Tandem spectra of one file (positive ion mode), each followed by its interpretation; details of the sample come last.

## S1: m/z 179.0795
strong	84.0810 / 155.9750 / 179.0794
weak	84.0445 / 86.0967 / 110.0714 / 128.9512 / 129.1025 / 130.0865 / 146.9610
Ion formula probably C7H12N2NaO2+. This ion alone may not settle the call. tR 31 s.

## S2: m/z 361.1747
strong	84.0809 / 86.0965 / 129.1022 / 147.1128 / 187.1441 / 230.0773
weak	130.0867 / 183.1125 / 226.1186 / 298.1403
Low-mass fragments fit 129.1022 C6H13N2O+, 86.0965 C5H12N+, 84.0809 C5H10N+. Commonly read as 86.0965 (leucine or isoleucine immonium), 84.0809 (lysine or pipecolate immonium), though other structures fit. tR 37 s.

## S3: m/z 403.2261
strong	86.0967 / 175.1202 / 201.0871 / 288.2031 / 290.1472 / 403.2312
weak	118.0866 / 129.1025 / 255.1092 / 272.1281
Low-mass fragments fit 129.1025 C6H13N2O+, 118.0866 C5H12NO2+, 86.0967 C5H12N+. Commonly read as 86.0967 (leucine or isoleucine immonium), though other structures fit. tR 98 s.

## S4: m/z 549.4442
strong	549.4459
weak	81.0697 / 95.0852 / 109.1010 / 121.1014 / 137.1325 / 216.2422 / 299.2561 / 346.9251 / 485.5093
Low-mass fragments fit 121.1014 C9H13+, 95.0852 C7H11+, 81.0697 C6H9+. tR 439 s.

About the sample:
Organism: Bacillus subtilis
Instrument: Q Exactive
Project: Bacillus-Fungus interaction IV
Tags: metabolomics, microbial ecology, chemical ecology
